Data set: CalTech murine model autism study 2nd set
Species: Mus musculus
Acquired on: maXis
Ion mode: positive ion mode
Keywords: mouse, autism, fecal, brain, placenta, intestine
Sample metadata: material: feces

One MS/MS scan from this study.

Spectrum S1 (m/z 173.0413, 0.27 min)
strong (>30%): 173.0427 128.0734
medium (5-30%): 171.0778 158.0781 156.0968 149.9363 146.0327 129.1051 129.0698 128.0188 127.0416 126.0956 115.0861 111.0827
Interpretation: Losses from the precursor: CH3NO to 128.0188.
